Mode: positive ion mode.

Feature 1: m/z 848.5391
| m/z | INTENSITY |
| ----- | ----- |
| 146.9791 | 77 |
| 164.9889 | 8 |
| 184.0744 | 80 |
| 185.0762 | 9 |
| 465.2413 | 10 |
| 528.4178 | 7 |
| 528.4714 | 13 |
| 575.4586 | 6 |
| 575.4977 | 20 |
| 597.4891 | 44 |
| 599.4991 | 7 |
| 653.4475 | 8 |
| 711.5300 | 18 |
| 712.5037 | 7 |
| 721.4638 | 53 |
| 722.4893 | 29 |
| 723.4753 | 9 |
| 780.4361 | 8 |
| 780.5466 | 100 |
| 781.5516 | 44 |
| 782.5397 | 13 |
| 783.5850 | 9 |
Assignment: Ion formula probably C45H80NNaO10P+. Another ion of the same compound would help confirm this. (p = 0.52). Eluted at 8.5 min.
Assigned peaks: m/z 184.0744 C12H10NO+; m/z 146.9791 C3HNO6+•

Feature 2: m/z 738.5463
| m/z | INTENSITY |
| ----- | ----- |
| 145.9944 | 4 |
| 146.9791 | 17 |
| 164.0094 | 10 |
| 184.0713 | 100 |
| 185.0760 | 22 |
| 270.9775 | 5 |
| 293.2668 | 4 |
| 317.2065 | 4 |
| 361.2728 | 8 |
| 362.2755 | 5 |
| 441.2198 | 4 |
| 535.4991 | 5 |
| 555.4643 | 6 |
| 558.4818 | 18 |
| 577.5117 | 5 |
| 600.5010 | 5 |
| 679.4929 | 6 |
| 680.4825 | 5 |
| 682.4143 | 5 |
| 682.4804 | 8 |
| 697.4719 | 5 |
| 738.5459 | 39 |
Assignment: Ion C42H77NO7P+, likely [M+H]+ of C42H76NO7P; structure open. Likely class: Glycerophospholipids. A better scan would help confirm this. (p = 0.84). Eluted at 8.5 min.
Assigned peaks: m/z 738.5459 precursor; m/z 682.4804 C38H69NO7P+ (C4H8 lost); m/z 361.2728 C23H37O3+; m/z 184.0713 C5H15NO4P+; m/z 164.0094 C4H7NO4P+

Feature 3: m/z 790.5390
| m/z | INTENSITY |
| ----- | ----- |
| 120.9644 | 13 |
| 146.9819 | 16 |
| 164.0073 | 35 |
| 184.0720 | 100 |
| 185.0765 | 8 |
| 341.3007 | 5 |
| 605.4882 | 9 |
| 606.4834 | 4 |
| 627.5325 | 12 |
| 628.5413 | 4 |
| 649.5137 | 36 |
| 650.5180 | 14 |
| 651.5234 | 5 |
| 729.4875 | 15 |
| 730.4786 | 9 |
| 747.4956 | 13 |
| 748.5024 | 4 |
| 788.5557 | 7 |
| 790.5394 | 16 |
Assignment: Ion formula probably C45H77NO8P+. A better scan would help confirm this. (p = 0.72). Eluted at 8.6 min.
Assigned peaks: m/z 790.5394 precursor; m/z 747.4956 C43H72O8P+ (C2H5N lost); m/z 730.4786 C42H69NO7P+ (C3H8O lost); m/z 627.5325 C41H71O4+; m/z 184.0720 C5H15NO4P+

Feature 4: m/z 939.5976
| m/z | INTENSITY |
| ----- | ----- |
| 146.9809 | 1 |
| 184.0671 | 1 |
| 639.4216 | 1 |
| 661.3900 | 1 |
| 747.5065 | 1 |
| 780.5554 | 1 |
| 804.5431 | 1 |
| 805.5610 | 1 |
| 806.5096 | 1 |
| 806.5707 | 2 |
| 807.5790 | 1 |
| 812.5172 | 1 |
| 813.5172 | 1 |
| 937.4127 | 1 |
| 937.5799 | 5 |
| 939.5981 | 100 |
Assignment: Ion formula probably C51H88O13P+. A better scan would help confirm this. Eluted at 8.6 min.

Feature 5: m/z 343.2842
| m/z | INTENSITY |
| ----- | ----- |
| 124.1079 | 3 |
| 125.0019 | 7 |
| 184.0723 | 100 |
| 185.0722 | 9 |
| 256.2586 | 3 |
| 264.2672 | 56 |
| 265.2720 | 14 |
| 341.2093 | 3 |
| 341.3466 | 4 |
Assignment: Tentative formulas, best first: C21H35N4+, score 0.12. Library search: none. Eluted at 8.7 min.

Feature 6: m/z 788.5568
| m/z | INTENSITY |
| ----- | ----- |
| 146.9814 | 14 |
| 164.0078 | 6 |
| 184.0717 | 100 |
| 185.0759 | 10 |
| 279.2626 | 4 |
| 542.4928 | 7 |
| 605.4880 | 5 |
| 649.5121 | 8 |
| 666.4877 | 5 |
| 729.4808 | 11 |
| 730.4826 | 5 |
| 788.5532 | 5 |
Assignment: Ion formula probably C44H80NNaO7P+. Likely class: Glycerophospholipids. (p = 0.58). Eluted at 8.7 min.
Assigned peaks: m/z 788.5532 precursor; m/z 729.4808 C41H71NaO7P+ (C3H9N lost); m/z 279.2626 C17H36NaO+; m/z 164.0078 C2H8NNaO4P+; m/z 146.9814 C2H5NaO4P+

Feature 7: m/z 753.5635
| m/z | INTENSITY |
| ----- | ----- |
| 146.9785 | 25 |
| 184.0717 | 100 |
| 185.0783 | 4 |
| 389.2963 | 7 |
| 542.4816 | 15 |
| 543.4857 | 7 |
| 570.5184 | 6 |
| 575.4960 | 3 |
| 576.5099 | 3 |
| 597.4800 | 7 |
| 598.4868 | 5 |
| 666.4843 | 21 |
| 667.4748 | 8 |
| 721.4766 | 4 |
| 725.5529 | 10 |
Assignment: Ion formula probably C43H79NO7P+. The selected precursor is its M+1 isotope peak. (p = 0.56). Eluted at 8.7 min.

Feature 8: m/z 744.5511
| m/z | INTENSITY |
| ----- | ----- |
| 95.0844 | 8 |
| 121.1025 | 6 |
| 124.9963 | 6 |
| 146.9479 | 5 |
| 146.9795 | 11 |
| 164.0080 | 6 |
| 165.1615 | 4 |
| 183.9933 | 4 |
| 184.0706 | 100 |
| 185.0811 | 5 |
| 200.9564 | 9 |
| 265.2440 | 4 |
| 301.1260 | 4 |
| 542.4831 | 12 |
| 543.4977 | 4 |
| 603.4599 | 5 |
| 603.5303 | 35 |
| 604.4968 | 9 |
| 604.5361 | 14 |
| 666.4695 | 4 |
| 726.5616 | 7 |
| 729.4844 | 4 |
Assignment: Composition C41H79NO8P+; not identified further. Eluted at 8.9 min.

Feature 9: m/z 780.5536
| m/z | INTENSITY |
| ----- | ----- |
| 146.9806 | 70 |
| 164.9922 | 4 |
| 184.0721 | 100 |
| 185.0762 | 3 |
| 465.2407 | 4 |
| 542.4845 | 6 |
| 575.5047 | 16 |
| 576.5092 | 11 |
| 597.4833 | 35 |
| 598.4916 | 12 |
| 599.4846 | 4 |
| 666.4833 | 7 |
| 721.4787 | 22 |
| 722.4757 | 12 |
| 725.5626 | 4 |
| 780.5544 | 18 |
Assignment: Ion formula probably C42H80NNaO8P+. Likely class: Glycerophospholipids. (p = 0.62). Eluted at 8.9 min.
Assigned peaks: m/z 780.5544 precursor; m/z 721.4787 C39H71NaO8P+ (C3H9N lost); m/z 575.5047 C40H65NO+•; m/z 164.9922 C2H7NaO5P+; m/z 146.9806 C2H5NaO4P+

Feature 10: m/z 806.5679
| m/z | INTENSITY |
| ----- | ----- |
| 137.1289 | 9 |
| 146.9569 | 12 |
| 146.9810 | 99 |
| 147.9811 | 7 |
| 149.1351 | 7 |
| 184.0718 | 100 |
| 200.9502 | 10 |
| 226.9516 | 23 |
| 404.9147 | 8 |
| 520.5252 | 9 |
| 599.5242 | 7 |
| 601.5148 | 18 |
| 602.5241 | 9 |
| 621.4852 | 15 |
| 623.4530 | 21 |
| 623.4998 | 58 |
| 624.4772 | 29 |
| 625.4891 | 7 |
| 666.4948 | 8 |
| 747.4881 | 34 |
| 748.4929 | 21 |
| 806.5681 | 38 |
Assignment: Ion C46H81NO8P+, likely [M+H]+ of C46H80NO8P; structure open. Likely class: Glycerophospholipids. (p = 0.81). Eluted at 9.1 min.
Assigned peaks: m/z 806.5681 precursor; m/z 747.4881 C43H72O8P+ (C3H9N lost); m/z 601.5148 C39H69O4+; m/z 184.0718 C5H15NO4P+

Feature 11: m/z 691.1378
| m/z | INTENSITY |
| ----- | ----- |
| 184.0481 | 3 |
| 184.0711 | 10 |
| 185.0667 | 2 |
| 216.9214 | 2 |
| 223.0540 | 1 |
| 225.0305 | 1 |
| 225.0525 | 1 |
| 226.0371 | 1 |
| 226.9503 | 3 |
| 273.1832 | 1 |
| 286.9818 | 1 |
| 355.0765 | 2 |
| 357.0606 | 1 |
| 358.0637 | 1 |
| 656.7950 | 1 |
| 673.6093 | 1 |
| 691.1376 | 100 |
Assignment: Reads as inorganic or metal-containing ion. A better scan would help confirm this. (p = 0.78). Eluted at 9.1 min.

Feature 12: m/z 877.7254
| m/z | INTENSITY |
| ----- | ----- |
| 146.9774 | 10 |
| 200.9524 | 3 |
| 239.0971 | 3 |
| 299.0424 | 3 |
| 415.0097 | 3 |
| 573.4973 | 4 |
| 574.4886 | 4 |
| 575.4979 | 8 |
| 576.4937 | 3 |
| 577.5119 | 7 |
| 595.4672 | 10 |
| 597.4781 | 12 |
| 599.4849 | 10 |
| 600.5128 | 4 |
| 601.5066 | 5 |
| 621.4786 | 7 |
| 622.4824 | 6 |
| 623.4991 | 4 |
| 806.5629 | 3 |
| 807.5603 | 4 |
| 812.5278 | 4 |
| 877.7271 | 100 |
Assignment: Ion formula probably C55H98NaO6+. Another ion of the same compound would help confirm this. Eluted at 9.2 min.

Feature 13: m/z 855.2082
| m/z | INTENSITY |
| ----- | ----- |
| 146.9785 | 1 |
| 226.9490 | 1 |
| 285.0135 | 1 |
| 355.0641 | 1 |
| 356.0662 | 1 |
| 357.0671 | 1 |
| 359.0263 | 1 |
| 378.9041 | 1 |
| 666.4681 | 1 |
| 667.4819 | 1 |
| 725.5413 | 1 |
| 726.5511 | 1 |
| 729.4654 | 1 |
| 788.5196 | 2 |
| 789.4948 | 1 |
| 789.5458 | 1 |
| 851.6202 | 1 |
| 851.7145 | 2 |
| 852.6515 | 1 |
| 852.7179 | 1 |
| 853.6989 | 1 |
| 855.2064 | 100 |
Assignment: Ion formula probably C42H40NaO18+. Eluted at 9.3 min.

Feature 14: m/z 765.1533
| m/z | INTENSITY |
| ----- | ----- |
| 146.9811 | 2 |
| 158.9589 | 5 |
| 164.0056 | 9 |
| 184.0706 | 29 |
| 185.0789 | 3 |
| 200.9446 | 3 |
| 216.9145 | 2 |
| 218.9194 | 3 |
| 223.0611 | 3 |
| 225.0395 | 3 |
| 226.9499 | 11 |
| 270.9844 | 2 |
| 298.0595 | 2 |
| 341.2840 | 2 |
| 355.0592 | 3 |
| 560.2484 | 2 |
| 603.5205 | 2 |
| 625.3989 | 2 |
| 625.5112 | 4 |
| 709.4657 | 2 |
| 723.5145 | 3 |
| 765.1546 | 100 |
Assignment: Reads as siloxane background ion. A better scan would help confirm this. (p = 0.93). Eluted at 9.5 min.

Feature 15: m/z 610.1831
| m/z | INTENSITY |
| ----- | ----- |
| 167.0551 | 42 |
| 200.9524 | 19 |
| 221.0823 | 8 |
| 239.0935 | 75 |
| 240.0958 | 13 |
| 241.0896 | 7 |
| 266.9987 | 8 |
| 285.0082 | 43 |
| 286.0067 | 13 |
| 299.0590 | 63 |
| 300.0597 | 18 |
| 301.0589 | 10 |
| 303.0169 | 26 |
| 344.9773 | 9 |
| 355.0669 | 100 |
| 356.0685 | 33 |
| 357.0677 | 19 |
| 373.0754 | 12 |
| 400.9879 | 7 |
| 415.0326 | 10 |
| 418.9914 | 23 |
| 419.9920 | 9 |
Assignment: Reads as siloxane background ion. A better scan would help confirm this. (p = 0.93). Eluted at 9.7 min.

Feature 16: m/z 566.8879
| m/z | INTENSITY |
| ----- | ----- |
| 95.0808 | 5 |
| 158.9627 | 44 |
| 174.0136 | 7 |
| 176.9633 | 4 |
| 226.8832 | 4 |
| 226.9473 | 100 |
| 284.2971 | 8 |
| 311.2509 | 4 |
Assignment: Reads as inorganic or metal-containing ion. A better scan would help confirm this. (p = 0.76). Eluted at 10.0 min.

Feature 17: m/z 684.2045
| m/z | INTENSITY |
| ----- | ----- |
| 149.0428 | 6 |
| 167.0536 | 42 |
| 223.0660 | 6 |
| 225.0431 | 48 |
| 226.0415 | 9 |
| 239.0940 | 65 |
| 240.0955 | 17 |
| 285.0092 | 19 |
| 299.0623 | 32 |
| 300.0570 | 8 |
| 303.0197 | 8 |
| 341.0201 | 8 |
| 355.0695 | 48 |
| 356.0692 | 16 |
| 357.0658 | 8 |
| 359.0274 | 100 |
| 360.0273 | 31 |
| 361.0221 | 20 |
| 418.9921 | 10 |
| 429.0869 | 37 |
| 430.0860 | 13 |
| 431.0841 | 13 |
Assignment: Reads as siloxane background ion. (p = 0.95). Eluted at 10.3 min.

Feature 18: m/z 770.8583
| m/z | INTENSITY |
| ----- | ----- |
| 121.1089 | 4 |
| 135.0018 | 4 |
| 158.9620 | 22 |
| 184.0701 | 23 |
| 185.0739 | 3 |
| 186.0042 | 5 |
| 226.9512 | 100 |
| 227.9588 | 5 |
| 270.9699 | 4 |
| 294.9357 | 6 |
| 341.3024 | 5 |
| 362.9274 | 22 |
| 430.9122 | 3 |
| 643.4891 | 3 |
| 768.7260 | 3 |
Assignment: Reads as salt cluster ion (C11H7O18F6Na10+). (p = 0.90). Eluted at 10.5 min.

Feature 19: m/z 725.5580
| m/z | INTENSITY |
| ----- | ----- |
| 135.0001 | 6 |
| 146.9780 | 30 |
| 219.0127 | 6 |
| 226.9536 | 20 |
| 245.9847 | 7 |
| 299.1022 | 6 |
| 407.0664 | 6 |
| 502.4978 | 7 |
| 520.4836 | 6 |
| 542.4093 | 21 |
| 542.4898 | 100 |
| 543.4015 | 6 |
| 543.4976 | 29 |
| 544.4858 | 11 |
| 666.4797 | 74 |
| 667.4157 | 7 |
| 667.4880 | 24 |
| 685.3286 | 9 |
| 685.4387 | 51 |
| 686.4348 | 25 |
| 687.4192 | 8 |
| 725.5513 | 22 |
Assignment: A weak lead: SM 36:4;O2, C41H77N2O6P, [M+H]+. (p = 0.56). Eluted at 10.8 min.
Assigned peaks: m/z 725.5513 precursor; m/z 667.4880 C38H70NO6P+•; m/z 666.4797 C38H69NO6P+ (C3H9N lost); m/z 542.4898 C36H64NO2+; m/z 520.4836 C30H67NO3P+; m/z 502.4978 C34H64NO+

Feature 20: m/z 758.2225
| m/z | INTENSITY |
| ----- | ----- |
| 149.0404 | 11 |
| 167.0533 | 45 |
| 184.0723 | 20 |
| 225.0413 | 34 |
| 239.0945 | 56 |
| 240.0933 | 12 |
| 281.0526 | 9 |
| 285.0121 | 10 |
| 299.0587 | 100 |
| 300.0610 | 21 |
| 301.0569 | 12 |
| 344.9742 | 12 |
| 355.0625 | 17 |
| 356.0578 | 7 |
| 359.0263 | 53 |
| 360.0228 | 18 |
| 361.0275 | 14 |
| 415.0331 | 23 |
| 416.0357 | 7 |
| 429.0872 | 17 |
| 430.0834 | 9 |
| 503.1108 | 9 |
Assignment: Reads as siloxane background ion. (p = 0.95). Eluted at 11.1 min.

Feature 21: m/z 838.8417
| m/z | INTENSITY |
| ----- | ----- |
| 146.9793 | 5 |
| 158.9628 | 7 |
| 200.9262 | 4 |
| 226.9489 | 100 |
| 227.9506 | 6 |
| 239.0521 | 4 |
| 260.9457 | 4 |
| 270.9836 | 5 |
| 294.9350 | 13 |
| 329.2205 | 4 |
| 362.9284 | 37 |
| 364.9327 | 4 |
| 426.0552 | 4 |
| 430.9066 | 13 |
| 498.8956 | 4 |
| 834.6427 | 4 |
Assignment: Reads as salt cluster ion (C12H8O20F6Na11+). (p = 0.89). Eluted at 11.3 min.

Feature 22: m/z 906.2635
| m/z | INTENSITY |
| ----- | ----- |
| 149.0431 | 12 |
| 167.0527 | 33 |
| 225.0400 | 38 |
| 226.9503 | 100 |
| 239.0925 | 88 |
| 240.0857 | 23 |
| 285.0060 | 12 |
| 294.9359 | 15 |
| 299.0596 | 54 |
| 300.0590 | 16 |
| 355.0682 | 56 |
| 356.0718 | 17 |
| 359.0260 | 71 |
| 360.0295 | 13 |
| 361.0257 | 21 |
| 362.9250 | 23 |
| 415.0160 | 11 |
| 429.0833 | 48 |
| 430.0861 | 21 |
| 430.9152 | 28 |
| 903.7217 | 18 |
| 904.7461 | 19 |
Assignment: Reads as siloxane background ion. (p = 0.95). Eluted at 11.4 min.

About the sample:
Source given for the study: animalia
Instrument: maXis
Preparation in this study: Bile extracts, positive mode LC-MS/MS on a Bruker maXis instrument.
Material: bile
Method: positive mode LC-MS/MS, maXis
Dataset: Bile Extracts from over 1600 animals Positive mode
Keywords: Bile Acids, Animals, Bile Salts
